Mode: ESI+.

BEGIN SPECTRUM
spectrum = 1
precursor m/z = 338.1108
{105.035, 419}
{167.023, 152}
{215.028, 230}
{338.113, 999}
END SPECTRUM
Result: Ion formula probably C18H18NaO5+. The selected precursor is its M+1 isotope peak. Estimated probability 0.50. tR 4.2 min.

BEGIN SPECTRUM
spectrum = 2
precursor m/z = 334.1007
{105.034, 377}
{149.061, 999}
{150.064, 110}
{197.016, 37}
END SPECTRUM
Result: Formula: undetermined. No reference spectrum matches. tR 4.2 min.

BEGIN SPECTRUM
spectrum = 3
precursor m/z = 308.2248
{106.037, 27}
{122.061, 83} "C7H8NO+ (C11H22O2 lost)"
{123.067, 30}
{136.078, 80}
{179.132, 90}
{180.136, 26}
{192.140, 50} "C12H18NO+ (C6H12O2 lost)"
{215.023, 39}
{247.089, 45}
{262.220, 135} "C17H28NO+ (CH2O2 lost)"
{263.222, 40}
{290.215, 608} "C18H28NO2+ (H2O lost)"
{291.216, 138}
{308.225, 999} "C18H30NO3+ precursor"
END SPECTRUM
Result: Likely formula C18H29NO3 ([M+H]+, ion C18H30NO3+). This scan alone may not settle the call. Estimated probability 0.89. tR 4.2 min.

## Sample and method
Species: Homo sapiens
Instrument: maXis
Preparation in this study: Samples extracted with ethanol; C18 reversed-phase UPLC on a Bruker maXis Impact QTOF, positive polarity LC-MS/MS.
Method: C18 RP-UPLC maXis Impact positive mode
Material: feces
Clinical group: healthy late preterm infant
MassIVE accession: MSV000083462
